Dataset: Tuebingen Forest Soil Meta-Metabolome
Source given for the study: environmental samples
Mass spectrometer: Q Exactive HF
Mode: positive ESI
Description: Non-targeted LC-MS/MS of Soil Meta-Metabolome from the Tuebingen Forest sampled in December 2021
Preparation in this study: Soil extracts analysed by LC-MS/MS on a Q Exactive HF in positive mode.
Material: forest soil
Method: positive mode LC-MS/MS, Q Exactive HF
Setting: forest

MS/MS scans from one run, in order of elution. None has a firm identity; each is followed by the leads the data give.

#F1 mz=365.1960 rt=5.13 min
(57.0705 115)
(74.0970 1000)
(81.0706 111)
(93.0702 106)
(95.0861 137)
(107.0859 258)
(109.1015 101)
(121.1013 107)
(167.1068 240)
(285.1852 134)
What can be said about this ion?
C20H29O6+; most likely C20H28O6 as [M+H]+. No structure assigned.
Peak assignments: m/z 285.1852 C19H25O2+ (CH4O4 lost) | m/z 167.1068 C10H15O2+ (C10H14O4 lost) | m/z 109.1015 C8H13+ | m/z 107.0859 C8H11+ | m/z 95.0861 C7H11+ | m/z 93.0702 C7H9+ | m/z 81.0706 C6H9+ | m/z 57.0705 C4H9+

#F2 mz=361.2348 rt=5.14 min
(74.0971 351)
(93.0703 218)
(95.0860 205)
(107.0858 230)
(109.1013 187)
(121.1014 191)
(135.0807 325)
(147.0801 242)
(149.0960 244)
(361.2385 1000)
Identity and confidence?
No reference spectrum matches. Formula: undetermined. Small ions: 135.0807 C9H11O+, 109.1013 C8H13+, 107.0858 C8H11+, 95.0860 C7H11+, 93.0703 C7H9+.

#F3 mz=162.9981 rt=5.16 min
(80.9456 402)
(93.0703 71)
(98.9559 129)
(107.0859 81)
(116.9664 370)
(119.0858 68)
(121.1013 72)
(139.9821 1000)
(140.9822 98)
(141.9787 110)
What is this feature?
Reads as inorganic or metal-containing ion.

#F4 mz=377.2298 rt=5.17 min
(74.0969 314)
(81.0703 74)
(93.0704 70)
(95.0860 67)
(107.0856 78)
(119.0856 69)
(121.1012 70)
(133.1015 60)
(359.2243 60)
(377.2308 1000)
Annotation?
C20H34NaO5+; most likely C20H34O5 as [M+Na]+. No structure assigned.
Peak assignments: m/z 377.2308 C20H34NaO5+ (precursor) | m/z 119.0856 C9H11+ | m/z 107.0856 C8H11+ | m/z 95.0860 C7H11+ | m/z 93.0704 C7H9+ | m/z 81.0703 C6H9+

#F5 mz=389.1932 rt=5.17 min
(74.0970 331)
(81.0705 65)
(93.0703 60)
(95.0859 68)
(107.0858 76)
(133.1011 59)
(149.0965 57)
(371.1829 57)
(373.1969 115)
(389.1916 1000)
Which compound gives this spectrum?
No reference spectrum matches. Formula: undetermined. Neutral losses: H2O to 371.1829. Small ions: 107.0858 C8H11+, 95.0859 C7H11+, 93.0703 C7H9+.

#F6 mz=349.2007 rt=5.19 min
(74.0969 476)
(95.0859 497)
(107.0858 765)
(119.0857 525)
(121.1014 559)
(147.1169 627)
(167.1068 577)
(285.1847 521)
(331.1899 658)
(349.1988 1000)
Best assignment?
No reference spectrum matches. Formula: undetermined. Neutral losses: H2O to 331.1899, CH2O2 + H2O to 285.1847. Small ions: 167.1068 C10H15O2+, 119.0857 C9H11+, 107.0858 C8H11+, 95.0859 C7H11+, 74.0969 C4H12N+.

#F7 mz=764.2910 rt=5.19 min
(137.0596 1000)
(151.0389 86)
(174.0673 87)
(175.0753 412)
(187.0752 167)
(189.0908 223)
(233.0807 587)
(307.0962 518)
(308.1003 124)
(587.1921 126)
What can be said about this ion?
[M+NH4]+ of C40H42O14; a weak lead is Bis-5,5-nortrachelogenin, COc1cc(CC2(O)C(=O)OCC2Cc2cc(OC)c(O)c(-c3cc(CC4COC(=O)C4(O)Cc4ccc(O)c(OC)c4)cc(OC)c3O)c2)ccc1O or something close to it.
Peak assignments: m/z 587.1921 C33H31O10+ (C7H15NO4 lost) | m/z 307.0962 C19H15O4+ | m/z 233.0807 C13H13O4+ | m/z 189.0908 C12H13O2+ | m/z 187.0752 C12H11O2+ | m/z 175.0753 C11H11O2+ | m/z 151.0389 C8H7O3+ | m/z 137.0596 C8H9O2+

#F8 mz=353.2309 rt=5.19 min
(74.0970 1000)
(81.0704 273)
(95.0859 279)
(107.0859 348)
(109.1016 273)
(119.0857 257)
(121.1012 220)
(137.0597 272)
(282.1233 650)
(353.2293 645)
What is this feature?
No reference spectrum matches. Formula: undetermined. Small ions: 119.0857 C9H11+, 109.1016 C8H13+, 107.0859 C8H11+, 95.0859 C7H11+, 81.0704 C6H9+, 74.0970 C4H12N+.

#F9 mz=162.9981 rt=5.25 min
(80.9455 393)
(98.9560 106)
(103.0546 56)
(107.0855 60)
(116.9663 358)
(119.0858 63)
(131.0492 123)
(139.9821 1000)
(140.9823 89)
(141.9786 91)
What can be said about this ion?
Reads as inorganic or metal-containing ion.

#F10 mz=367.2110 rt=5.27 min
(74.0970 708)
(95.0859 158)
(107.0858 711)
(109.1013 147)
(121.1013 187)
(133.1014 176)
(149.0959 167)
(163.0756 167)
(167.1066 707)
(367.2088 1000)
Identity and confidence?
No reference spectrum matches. Formula: undetermined. Small ions: 109.1013 C8H13+, 107.0858 C8H11+, 95.0859 C7H11+.

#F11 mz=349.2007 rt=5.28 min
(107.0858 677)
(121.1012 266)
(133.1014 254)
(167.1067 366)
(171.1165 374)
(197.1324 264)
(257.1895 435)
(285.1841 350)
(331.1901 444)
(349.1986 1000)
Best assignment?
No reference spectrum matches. Formula: undetermined. Neutral losses: H2O to 331.1901, CH2O2 + H2O to 285.1841. Small ions: 107.0858 C8H11+.

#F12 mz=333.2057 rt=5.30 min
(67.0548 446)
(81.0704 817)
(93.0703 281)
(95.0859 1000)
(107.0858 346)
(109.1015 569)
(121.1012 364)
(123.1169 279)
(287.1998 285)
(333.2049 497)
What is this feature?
Ion formula C20H29O4+; adduct and structure open. A better scan would help confirm this.
Peak assignments: m/z 333.2049 C20H29O4+ (precursor) | m/z 109.1015 C8H13+ | m/z 107.0858 C8H11+ | m/z 95.0859 C7H11+ | m/z 93.0703 C7H9+ | m/z 81.0704 C6H9+ | m/z 67.0548 C5H7+

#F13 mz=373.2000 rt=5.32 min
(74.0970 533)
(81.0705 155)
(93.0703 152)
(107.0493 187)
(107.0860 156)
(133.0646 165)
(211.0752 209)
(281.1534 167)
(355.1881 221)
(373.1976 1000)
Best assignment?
C20H30NaO5+; most likely C20H30O5 as [M+Na]+. No structure assigned.
Peak assignments: m/z 373.1976 C20H30NaO5+ (precursor) | m/z 355.1881 C20H28NaO4+ (H2O lost) | m/z 281.1534 C19H21O2+ (CH9NaO3 lost) | m/z 133.0646 C9H9O+ | m/z 107.0860 C8H11+ | m/z 107.0493 C7H7O+ | m/z 93.0703 C7H9+ | m/z 81.0705 C6H9+

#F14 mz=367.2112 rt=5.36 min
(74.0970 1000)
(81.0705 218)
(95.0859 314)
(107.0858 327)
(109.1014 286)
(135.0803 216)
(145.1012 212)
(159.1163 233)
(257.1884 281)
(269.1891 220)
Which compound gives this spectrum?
C20H31O6+; most likely C20H30O6 as [M+H]+. No structure assigned.
Peak assignments: m/z 135.0803 C9H11O+ | m/z 109.1014 C8H13+ | m/z 107.0858 C8H11+ | m/z 95.0859 C7H11+ | m/z 81.0705 C6H9+

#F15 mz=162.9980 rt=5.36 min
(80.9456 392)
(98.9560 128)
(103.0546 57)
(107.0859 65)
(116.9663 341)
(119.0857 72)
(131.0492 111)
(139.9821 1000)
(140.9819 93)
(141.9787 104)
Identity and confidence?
Reads as inorganic or metal-containing ion.

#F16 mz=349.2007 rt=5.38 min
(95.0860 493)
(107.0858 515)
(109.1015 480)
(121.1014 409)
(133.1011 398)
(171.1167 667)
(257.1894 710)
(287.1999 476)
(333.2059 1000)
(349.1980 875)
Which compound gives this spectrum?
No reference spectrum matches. Formula: undetermined. Small ions: 109.1015 C8H13+, 107.0858 C8H11+, 95.0860 C7H11+.

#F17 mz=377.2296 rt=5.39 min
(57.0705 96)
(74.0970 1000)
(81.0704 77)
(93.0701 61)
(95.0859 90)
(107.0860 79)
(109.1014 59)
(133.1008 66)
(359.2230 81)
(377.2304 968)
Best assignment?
C20H34NaO5+; most likely C20H34O5 as [M+Na]+. No structure assigned. Some main peaks are unassigned, so the spectrum may be mixed.

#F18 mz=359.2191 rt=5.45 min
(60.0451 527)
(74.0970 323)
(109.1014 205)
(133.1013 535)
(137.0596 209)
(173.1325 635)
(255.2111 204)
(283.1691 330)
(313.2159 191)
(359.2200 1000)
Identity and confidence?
Best ion formula, uncertain: C20H32NaO4+. A better scan would help confirm this.
Structure candidates for C20H32O4 [M+Na]+, most likely first: Prostaglandin A1, CCCCCC(O)C=CC1C=CC(=O)C1CCCCCCC(=O)O, p=0.19 | PGB1, CCCCCC(O)C=CC1=C(CCCCCCC(=O)O)C(=O)CC1, p=0.07 | something else, p=0.74
Peak assignments: m/z 359.2200 C20H32NaO4+ (precursor) | m/z 255.2111 C19H27+ (CH5NaO4 lost) | m/z 137.0596 C8H9O2+ | m/z 109.1014 C8H13+

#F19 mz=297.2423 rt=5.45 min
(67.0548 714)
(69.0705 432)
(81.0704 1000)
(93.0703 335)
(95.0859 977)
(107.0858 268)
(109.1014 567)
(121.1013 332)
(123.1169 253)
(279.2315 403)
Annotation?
A weak lead: FA 18:1;O2, C18H34O4, [M+H-H2O]+.
Peak assignments: m/z 279.2315 C18H31O2+ (H2O lost) | m/z 109.1014 C8H13+ (C10H20O3 lost) | m/z 107.0858 C8H11+ (C10H22O3 lost) | m/z 95.0859 C7H11+ | m/z 93.0703 C7H9+ | m/z 81.0704 C6H9+ | m/z 69.0705 C5H9+ | m/z 67.0548 C5H7+

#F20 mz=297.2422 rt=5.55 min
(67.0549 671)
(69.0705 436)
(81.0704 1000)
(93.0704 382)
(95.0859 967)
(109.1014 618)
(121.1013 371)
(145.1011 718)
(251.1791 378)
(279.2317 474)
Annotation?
A weak lead: FA 18:1;O2, C18H34O4, [M+H-H2O]+.
Peak assignments: m/z 279.2317 C18H31O2+ (H2O lost) | m/z 109.1014 C8H13+ (C10H20O3 lost) | m/z 95.0859 C7H11+ | m/z 93.0704 C7H9+ | m/z 81.0704 C6H9+ | m/z 69.0705 C5H9+ | m/z 67.0549 C5H7+

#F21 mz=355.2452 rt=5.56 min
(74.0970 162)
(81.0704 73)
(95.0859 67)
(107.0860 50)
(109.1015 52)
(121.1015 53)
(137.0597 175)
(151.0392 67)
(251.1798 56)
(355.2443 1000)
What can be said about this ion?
C18H36NaO5+; most likely C18H36O5 as [M+Na]+. No structure assigned. Another ion of the same compound would help confirm this.
Peak assignments: m/z 355.2443 C18H36NaO5+ (precursor) | m/z 137.0597 C8H9O2+ | m/z 109.1015 C8H13+ | m/z 107.0860 C8H11+ | m/z 95.0859 C7H11+ | m/z 81.0704 C6H9+

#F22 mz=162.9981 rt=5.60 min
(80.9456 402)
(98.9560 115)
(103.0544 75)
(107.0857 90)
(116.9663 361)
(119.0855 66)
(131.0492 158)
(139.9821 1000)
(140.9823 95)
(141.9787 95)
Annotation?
Reads as inorganic or metal-containing ion.

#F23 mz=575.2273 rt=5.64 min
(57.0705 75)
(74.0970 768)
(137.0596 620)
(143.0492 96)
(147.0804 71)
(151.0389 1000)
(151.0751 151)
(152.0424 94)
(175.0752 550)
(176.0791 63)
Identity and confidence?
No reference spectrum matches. Formula: undetermined. Small ions: 151.0389 C8H7O3+, 147.0804 C10H11O+, 74.0970 C4H12N+.

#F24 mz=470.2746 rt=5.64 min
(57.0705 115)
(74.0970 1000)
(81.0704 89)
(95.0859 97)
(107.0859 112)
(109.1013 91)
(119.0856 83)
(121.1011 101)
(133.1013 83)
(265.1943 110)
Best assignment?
Best ion formula, uncertain: C24H40NO8+.
Peak assignments: m/z 119.0856 C9H11+ | m/z 109.1013 C8H13+ | m/z 107.0859 C8H11+ | m/z 95.0859 C7H11+ | m/z 81.0704 C6H9+ | m/z 57.0705 C4H9+

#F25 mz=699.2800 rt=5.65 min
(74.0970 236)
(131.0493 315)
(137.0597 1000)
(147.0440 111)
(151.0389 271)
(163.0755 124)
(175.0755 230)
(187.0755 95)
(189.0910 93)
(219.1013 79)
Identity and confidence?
Best ion formula, uncertain: C40H43O11+.
Peak assignments: m/z 219.1013 C13H15O3+ | m/z 189.0910 C12H13O2+ | m/z 187.0755 C12H11O2+ | m/z 175.0755 C11H11O2+ | m/z 163.0755 C10H11O2+ | m/z 151.0389 C8H7O3+ | m/z 147.0440 C9H7O2+ | m/z 137.0597 C8H9O2+ | m/z 131.0493 C9H7O+

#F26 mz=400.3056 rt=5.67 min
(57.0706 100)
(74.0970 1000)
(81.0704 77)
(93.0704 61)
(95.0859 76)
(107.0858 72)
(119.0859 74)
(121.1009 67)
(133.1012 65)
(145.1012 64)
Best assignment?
Best ion formula, uncertain: C22H42NO5+.
Peak assignments: m/z 119.0859 C9H11+ | m/z 107.0858 C8H11+ | m/z 95.0859 C7H11+ | m/z 93.0704 C7H9+ | m/z 81.0704 C6H9+ | m/z 57.0706 C4H9+

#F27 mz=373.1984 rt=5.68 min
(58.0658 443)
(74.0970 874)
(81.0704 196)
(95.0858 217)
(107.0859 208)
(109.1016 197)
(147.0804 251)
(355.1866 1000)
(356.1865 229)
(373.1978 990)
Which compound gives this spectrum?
C20H30NaO5+; most likely C20H30O5 as [M+Na]+. No structure assigned.
Peak assignments: m/z 373.1978 C20H30NaO5+ (precursor) | m/z 147.0804 C10H11O+ | m/z 109.1016 C8H13+ | m/z 107.0859 C8H11+ | m/z 95.0858 C7H11+ | m/z 81.0704 C6H9+

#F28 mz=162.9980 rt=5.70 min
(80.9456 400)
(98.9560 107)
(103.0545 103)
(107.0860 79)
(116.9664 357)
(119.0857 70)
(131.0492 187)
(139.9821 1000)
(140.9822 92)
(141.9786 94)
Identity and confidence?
Reads as inorganic or metal-containing ion.

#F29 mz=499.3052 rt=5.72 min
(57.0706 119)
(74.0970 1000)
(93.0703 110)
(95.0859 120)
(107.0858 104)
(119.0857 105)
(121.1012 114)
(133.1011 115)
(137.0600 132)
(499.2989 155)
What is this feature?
Best ion formula, uncertain: C30H43O6+.

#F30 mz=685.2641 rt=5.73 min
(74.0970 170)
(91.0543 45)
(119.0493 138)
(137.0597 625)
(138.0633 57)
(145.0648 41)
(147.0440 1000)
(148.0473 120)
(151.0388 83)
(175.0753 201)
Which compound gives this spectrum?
Best ion formula, uncertain: C39H41O11+.
Peak assignments: m/z 175.0753 C11H11O2+ | m/z 151.0388 C8H7O3+ | m/z 147.0440 C9H7O2+ | m/z 145.0648 C10H9O+ | m/z 137.0597 C8H9O2+ | m/z 119.0493 C8H7O+ | m/z 91.0543 C7H7+

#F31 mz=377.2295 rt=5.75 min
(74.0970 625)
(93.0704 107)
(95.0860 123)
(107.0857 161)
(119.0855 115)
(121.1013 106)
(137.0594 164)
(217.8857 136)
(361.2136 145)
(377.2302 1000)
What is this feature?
C20H34NaO5+; most likely C20H34O5 as [M+Na]+. No structure assigned.
Peak assignments: m/z 377.2302 C20H34NaO5+ (precursor) | m/z 137.0594 C8H9O2+ | m/z 119.0855 C9H11+ | m/z 107.0857 C8H11+ | m/z 95.0860 C7H11+ | m/z 93.0704 C7H9+

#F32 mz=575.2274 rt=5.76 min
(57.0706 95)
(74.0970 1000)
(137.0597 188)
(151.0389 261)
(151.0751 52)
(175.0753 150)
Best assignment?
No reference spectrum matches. Formula: undetermined. Small ions: 151.0389 C8H7O3+, 74.0970 C4H12N+.

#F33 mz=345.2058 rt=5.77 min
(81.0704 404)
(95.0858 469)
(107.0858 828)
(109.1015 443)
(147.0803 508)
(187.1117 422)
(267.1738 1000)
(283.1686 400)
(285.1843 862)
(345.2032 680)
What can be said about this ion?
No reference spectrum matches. Formula: undetermined. Neutral losses: C2H4O2 to 285.1843. Small ions: 147.0803 C10H11O+, 109.1015 C8H13+, 107.0858 C8H11+, 95.0858 C7H11+, 81.0704 C6H9+.

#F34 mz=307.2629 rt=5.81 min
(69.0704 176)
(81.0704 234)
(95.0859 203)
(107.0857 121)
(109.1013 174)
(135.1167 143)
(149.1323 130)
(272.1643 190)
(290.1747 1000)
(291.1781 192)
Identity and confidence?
C20H35O2+; most likely C20H34O2 as [M+H]+. No structure assigned. Some main peaks are unassigned, so the spectrum may be mixed.
